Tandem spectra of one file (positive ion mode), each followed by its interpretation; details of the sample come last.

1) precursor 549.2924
mz[287.1591] = 0.43 "C13H23N2O5+"
mz[267.1701] = 0.11 "C14H23N2O3+"
mz[264.1414] = 0.14
mz[263.1390] = 0.45 "C14H19N2O3+"
mz[259.1656] = 0.72 "C12H23N2O4+"
mz[241.1572] = 0.08
mz[239.1757] = 0.35 "C13H23N2O2+"
mz[213.1608] = 0.09
mz[147.0848] = 0.11
mz[146.0814] = 1.00 "C6H12NO3+"
mz[126.0909] = 0.09 "C7H12NO+"
mz[120.0807] = 0.31 "C8H10N+"
mz[116.0708] = 0.46 "C5H10NO2+"
mz[100.0762] = 0.27 "C5H10NO+"
-> Tentative composition C27H41N4O8+. RT 210 s.

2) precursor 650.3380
mz[535.2779] = 0.11
mz[388.2094] = 0.31
mz[360.2107] = 0.69
mz[342.1971] = 0.17
mz[264.1417] = 0.16
mz[263.1393] = 0.33 "C14H19N2O3+"
mz[247.1289] = 1.00 "C10H19N2O5+"
mz[241.1518] = 0.15
mz[229.1205] = 0.20 "C13H15N3O+•"
mz[213.1578] = 0.16
mz[203.1027] = 0.14 "C8H15N2O4+"
mz[195.1490] = 0.12 "C11H19N2O+"
mz[116.0686] = 0.17
mz[100.0762] = 0.22 "C5H10NO+"
-> Ion C31H48N5O10+, likely [M+H]+ of C31H47N5O10; structure open. Class: Carboxylic acids and derivatives. RT 217 s.

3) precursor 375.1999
mz[375.1976] = 0.71 "precursor"
mz[317.1939] = 0.05 "C14H30NaO6+"
mz[308.0918] = 0.03
mz[304.1808] = 0.20
mz[303.1783] = 1.00 "C13H28NaO6+"
mz[260.1388] = 0.03
mz[259.0923] = 0.03
mz[257.0699] = 0.03
mz[245.1378] = 0.04 "C12H21O5+"
mz[221.0799] = 0.03
mz[147.1129] = 0.03
mz[141.0397] = 0.03
mz[116.0680] = 0.03
mz[95.0499] = 0.04
-> Ion C16H32NaO8+, likely [M+Na]+ of C16H32O8; structure open. Class: Carboxylic acids and derivatives. A better scan would help confirm this. RT 221 s.
Ranked candidates for C16H32O8 [M+Na]+: CCCOCCOCCOCCOCCOCCOCCC(=O)O 8%; CC(C)OCCOCCOCCOCCOCCOCCC(=O)O 3%; something else 89%

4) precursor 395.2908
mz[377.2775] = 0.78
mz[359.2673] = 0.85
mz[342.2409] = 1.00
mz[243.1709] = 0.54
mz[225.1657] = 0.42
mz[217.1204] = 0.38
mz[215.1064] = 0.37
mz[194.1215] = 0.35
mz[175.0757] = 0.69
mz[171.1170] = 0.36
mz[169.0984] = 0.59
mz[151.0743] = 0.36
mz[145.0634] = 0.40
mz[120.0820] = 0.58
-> Tentative composition C22H39N2O4+. A better scan would help confirm this. RT 226 s.

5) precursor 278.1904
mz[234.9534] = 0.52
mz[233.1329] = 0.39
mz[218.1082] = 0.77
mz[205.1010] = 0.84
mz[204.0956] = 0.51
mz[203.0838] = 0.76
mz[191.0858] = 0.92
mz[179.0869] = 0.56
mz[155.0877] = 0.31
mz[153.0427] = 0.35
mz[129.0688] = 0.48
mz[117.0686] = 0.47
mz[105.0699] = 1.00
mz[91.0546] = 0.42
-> The ion is C20H24N+. A better scan would help confirm this. RT 227 s.

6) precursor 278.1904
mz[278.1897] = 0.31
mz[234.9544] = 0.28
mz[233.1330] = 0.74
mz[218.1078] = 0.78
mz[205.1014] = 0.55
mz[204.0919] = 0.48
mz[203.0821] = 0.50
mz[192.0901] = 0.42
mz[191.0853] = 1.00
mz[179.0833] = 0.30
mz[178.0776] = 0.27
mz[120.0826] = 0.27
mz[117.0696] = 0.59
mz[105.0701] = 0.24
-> The ion is C20H24N+. RT 229 s.

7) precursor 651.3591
mz[452.2527] = 0.22 "C23H36N2O7+•"
mz[424.2181] = 0.23 "C18H34NO10+"
mz[423.2093] = 0.48 "C16H31N4O9+"
mz[395.2196] = 0.38 "C23H29N3O3+•"
mz[389.1566] = 0.25 "C16H25N2O9+"
mz[369.1812] = 0.23 "C21H25N2O4+"
mz[359.1996] = 0.29
mz[341.1857] = 0.45 "C20H25N2O3+"
mz[311.1746] = 0.32 "C19H23N2O2+"
mz[282.1339] = 1.00 "C14H20NO5+"
mz[273.1581] = 0.29
mz[264.1234] = 0.54 "C14H18NO4+"
mz[263.1389] = 0.29 "C14H19N2O3+"
mz[116.0693] = 0.57
-> Ion C32H51N4O10+, likely [M+H]+ of C32H50N4O10; structure open. A better scan would help confirm this. RT 230 s.
Ranked candidates for C32H50N4O10 [M+H]+: CC(C)CC(NC(=O)C(Cc1ccccc1)NCC(=O)C(O)C(O)C(O)CO)C(=O)NC(CC(C)C)C(=O)N1CCCC1C(=O)O (in silico) 14%; something else 86%

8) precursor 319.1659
mz[259.1445] = 0.06 "C15H19N2O2+"
mz[195.0840] = 0.10
mz[194.0812] = 0.43 "C10H12NO3+"
mz[176.0718] = 0.12
mz[167.0887] = 0.06
mz[166.0862] = 0.52 "C9H12NO2+"
mz[149.0804] = 0.12
mz[148.0761] = 1.00 "C9H10NO+"
mz[136.0749] = 0.08 "C8H10NO+"
mz[135.0672] = 0.13 "C8H9NO+•"
mz[134.0598] = 0.25 "C8H8NO+"
mz[132.0820] = 0.06
mz[124.0753] = 0.08 "C7H10NO+"
mz[106.0650] = 0.19 "C7H8N+"
-> Ion C17H23N2O4+, likely [M+H]+ of C17H22N2O4; structure open. RT 231 s.

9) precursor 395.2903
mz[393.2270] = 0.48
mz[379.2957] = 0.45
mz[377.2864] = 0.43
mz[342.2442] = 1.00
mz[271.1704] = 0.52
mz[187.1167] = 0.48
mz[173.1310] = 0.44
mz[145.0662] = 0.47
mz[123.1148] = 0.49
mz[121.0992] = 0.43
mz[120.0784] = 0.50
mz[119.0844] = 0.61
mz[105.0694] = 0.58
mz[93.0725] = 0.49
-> Tentative composition C22H39N2O4+. A better scan would help confirm this. RT 232 s.

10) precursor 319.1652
mz[195.0848] = 0.09
mz[194.0814] = 0.57 "C10H12NO3+"
mz[176.0712] = 0.19 "C10H10NO2+"
mz[167.0883] = 0.08
mz[166.0861] = 0.52 "C9H12NO2+"
mz[166.0493] = 0.07 "C8H8NO3+"
mz[150.0869] = 0.06
mz[149.0808] = 0.16
mz[148.0752] = 1.00 "C9H10NO+"
mz[135.0666] = 0.08
mz[134.0611] = 0.30
mz[132.0804] = 0.12 "C9H10N+"
mz[124.0769] = 0.13
mz[106.0642] = 0.14 "C7H8N+"
-> Ion C17H23N2O4+, likely [M+H]+ of C17H22N2O4; structure open. RT 237 s.

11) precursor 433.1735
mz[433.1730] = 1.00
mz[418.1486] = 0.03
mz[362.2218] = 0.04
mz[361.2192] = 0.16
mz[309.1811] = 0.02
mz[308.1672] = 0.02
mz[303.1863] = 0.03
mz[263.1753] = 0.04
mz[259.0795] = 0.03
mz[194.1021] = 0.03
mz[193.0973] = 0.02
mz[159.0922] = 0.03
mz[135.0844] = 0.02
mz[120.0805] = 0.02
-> Tentative composition C23H26N2NaO5+. A better scan would help confirm this. RT 242 s.

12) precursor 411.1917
mz[393.2299] = 0.05
mz[265.1517] = 0.09
mz[243.1712] = 0.04
mz[235.1448] = 0.10 "C13H19N2O2+ from *NCCCCNC(=O)C=Cc1ccc(O)cc1"
mz[235.0855] = 0.05 "C15H11N2O+"
mz[218.1155] = 0.05
mz[178.0580] = 0.12
mz[177.0551] = 1.00 "C10H9O3+ feruloyl acylium"
mz[149.0584] = 0.06
mz[148.0454] = 0.06
mz[147.0436] = 0.50 "C9H7O2+ coumaroyl acylium"
mz[145.0282] = 0.51 "C9H5O2+"
mz[119.0482] = 0.06 "C8H7O+ from *C=Cc1ccc(O)cc1"
mz[117.0325] = 0.13 "C8H5O+"
-> Likely COc1cc(C=CC(=O)NCCCCNC(=O)C=Cc2ccc(O)cc2)ccc1O (C23H26N2O5, [M+H]+). Class: Cinnamic acids and derivatives. RT 244 s.
Ranked candidates for C23H26N2O5 [M+H]+: COc1cc(C=CC(=O)NCCCCNC(=O)C=Cc2ccc(O)cc2)ccc1O 71%; Coumaroyl feruloylputrescine, COc1cc(C=CC(=O)N(CCCCN)C(=O)C=Cc2ccc(O)cc2)ccc1O 4%; something else 25%

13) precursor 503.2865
mz[503.2931] = 0.24
mz[501.2822] = 0.22
mz[369.1927] = 0.20 "C20H25N4O3+"
mz[351.1802] = 0.21 "C19H27O6+"
mz[241.1546] = 0.26 "C12H21N2O3+"
mz[213.1594] = 1.00 "C11H21N2O2+"
mz[197.1290] = 0.29 "C10H17N2O2+"
mz[187.0734] = 0.22 "C10H9N3O+•"
mz[170.1319] = 0.21
mz[169.1344] = 0.33 "C9H17N2O+"
mz[157.0985] = 0.27
mz[156.0757] = 0.34 "C6H10N3O2+"
mz[120.0807] = 0.42 "C8H10N+"
mz[116.0703] = 0.30 "C5H10NO2+"
-> Ion C26H39N4O6+, likely [M+H]+ of C26H38N4O6; structure open. A better scan would help confirm this. RT 245 s.

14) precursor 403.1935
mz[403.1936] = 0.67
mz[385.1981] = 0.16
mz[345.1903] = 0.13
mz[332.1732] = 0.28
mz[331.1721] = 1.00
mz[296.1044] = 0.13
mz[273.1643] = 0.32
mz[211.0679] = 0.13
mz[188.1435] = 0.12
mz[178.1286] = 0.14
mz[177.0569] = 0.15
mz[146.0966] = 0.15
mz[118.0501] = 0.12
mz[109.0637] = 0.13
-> Tentative composition C17H32NaO9+. A better scan would help confirm this. RT 246 s.

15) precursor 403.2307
mz[403.2303] = 0.64 "precursor"
mz[333.2139] = 0.03
mz[332.2120] = 0.17
mz[331.2097] = 1.00 "C15H32NaO6+"
mz[273.1681] = 0.02
-> Ion C18H36NaO8+, likely [M+Na]+ of C18H36O8; structure open. RT 255 s.
Ranked candidates for C18H36O8 [M+Na]+: CC(O)COC(C)COC(C)COC(C)COC(C)COCCC(=O)O 30%; CCC(C)COCCOCCOCCOCCOCCOCCC(=O)O 12%; CC(O)COC(C)COC(C)COC(C)COC(C)COC(C)C(=O)O (in silico) 3%; something else 55%

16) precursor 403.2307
mz[403.2304] = 0.63 "precursor"
mz[333.2141] = 0.02
mz[332.2119] = 0.15
mz[331.2096] = 1.00 "C15H32NaO6+"
mz[273.1677] = 0.02
-> Ion C18H36NaO8+, likely [M+Na]+ of C18H36O8; structure open. RT 256 s.
Ranked candidates for C18H36O8 [M+Na]+: CC(O)COC(C)COC(C)COC(C)COC(C)COCCC(=O)O 30%; CCC(C)COCCOCCOCCOCCOCCOCCC(=O)O 12%; CC(O)COC(C)COC(C)COC(C)COC(C)COC(C)C(=O)O (in silico) 3%; something else 55%

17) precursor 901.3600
mz[901.3615] = 1.00 "precursor"
mz[899.3388] = 0.03
mz[898.8412] = 0.01
mz[897.3352] = 0.01
mz[886.3381] = 0.01 "C47H51N4NaO12+•"
mz[885.4236] = 0.01
mz[638.2460] = 0.01 "C34H37N3NaO8+"
mz[596.2172] = 0.01
mz[471.3534] = 0.01
mz[468.1842] = 0.01
mz[392.2037] = 0.01
mz[329.1454] = 0.01
mz[325.1069] = 0.01
mz[130.0816] = 0.01
-> Tentative composition C48H54N4NaO12+. This ion alone may not settle the call. RT 268 s.

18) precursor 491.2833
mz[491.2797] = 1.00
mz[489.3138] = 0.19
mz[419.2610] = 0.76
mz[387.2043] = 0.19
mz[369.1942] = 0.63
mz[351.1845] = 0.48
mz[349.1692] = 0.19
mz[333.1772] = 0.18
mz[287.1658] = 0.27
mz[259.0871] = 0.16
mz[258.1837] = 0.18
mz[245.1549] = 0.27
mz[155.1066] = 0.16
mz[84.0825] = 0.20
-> Fragments with one fitting formula: 155.1066 C9H15O2+. RT 270 s.

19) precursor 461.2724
mz[461.2721] = 0.75 "precursor"
mz[459.2827] = 0.04
mz[396.3028] = 0.02
mz[391.2537] = 0.04
mz[390.2543] = 0.22
mz[389.2503] = 1.00 "C18H38NaO7+"
mz[331.2115] = 0.02
mz[175.1154] = 0.02
mz[174.1118] = 0.05
mz[153.0420] = 0.03
mz[152.1139] = 0.02
mz[137.0470] = 0.02
mz[133.1014] = 0.03
mz[128.1078] = 0.02
-> Ion C21H42NaO9+, likely [M+Na]+ of C21H42O9; structure open. A better scan would help confirm this. RT 276 s.
Ranked candidates for C21H42O9 [M+Na]+: CCCCCCOCCOCCOCCOCCOCCOCCOCCC(=O)O 35%; CC(O)COC(C)COC(C)COC(C)COC(C)COC(C)COCCC(=O)O 15%; something else 50%

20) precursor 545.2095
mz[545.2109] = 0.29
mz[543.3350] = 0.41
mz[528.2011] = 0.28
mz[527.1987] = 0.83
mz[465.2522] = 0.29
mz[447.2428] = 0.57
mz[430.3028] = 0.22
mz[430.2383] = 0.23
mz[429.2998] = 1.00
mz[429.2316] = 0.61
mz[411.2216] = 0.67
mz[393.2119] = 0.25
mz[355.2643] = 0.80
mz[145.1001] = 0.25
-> Mass differences fit H2O to 527.1987, SO3 to 465.2522. RT 278 s.

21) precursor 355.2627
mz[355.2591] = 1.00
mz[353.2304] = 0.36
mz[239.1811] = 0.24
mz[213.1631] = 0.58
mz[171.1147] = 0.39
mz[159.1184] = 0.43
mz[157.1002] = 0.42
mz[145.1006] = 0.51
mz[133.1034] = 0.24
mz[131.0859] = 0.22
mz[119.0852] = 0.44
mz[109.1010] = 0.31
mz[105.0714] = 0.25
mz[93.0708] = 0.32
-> Fragments with one fitting formula: 145.1006 C11H13+, 131.0859 C10H11+, 119.0852 C9H11+, 109.1010 C8H13+. Tentative formulas, best first: C24H35O2+ 0.42. RT 280 s.

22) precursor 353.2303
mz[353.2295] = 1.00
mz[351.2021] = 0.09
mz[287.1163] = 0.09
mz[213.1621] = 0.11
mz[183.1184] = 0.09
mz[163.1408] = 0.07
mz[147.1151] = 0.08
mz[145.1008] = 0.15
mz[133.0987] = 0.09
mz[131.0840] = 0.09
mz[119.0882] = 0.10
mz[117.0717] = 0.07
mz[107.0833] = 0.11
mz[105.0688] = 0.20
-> Fragments with one fitting formula: 145.1008 C11H13+. RT 284 s.

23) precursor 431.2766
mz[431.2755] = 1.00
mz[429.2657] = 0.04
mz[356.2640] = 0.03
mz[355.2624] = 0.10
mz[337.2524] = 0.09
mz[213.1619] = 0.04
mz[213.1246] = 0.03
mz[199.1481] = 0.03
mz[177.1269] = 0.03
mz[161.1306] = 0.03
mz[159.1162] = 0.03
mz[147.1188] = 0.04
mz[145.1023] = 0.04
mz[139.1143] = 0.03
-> The ion is C24H40NaO5+. RT 291 s.

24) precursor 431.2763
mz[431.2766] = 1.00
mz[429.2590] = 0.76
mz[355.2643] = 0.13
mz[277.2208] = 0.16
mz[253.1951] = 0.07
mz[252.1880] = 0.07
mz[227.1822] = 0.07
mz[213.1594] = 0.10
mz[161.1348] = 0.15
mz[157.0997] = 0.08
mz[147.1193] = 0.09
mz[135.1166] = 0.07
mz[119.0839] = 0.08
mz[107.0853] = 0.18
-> Tentative composition C24H40NaO5+. RT 296 s.

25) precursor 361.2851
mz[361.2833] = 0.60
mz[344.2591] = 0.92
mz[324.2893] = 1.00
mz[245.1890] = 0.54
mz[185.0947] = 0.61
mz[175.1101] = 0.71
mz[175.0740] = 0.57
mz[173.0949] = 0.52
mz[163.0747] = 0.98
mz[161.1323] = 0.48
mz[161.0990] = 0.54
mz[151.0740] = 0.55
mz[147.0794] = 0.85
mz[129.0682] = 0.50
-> The ion is C22H37N2O2+. A better scan would help confirm this. RT 297 s.

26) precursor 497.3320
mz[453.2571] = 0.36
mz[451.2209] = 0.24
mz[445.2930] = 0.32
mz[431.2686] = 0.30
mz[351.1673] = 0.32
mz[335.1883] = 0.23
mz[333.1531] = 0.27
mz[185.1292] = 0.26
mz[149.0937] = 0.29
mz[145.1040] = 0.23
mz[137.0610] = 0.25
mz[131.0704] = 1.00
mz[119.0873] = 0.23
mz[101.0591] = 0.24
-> Tentative composition C24H49O10+. This ion alone may not settle the call. Some main peaks are unassigned, so the spectrum may be mixed. RT 303 s.

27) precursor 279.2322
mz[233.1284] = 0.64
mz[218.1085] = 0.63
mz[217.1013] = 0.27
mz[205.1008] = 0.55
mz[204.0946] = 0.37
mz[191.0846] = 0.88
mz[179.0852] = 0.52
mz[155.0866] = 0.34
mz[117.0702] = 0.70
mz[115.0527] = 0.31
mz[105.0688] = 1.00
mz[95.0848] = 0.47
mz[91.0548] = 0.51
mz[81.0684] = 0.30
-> The ion is C18H31O2+. A better scan would help confirm this. Some main peaks are unassigned, so the spectrum may be mixed. RT 304 s.

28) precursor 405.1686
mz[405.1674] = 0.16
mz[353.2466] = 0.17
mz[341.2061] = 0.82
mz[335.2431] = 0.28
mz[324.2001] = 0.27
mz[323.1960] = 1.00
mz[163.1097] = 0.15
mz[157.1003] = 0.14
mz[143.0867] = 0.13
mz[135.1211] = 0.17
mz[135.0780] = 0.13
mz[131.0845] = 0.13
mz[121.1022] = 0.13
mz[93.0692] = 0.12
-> Fragments with one fitting formula: 93.0692 C7H9+. RT 306 s.

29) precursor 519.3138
mz[519.3140] = 1.00 "precursor"
mz[517.3530] = 0.11
mz[517.3022] = 0.12
mz[516.3359] = 0.06
mz[516.2967] = 0.04
mz[463.3503] = 0.05
mz[449.2940] = 0.06
mz[448.2966] = 0.30
mz[447.2938] = 0.85
mz[445.3407] = 0.08
mz[445.2810] = 0.11 "C23H41O8+"
mz[350.3059] = 0.04
mz[187.1196] = 0.04
mz[142.9400] = 0.04
-> Ion C24H48NaO10+, likely [M+Na]+ of C24H48O10; structure open. Class: Carboxylic acids and derivatives. A better scan would help confirm this. RT 308 s.
Ranked candidates for C24H48O10 [M+Na]+: CC(O)COC(C)COC(C)COC(C)COC(C)COC(C)COC(C)COCCC(=O)O 16%; CC(O)COC(C)COC(C)COC(C)COC(C)COC(C)COC(C)COC(C)C(=O)O (in silico) 3%; something else 81%

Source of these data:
Sample origin: Mus musculus
Acquired on: maXis
This injection: method: C18 reverse phase, positive ESI LC-MS/MS; treatment stage: Post-treatment; treatment: 2FL in drinking water; time: day after treatment: d16; material: feces
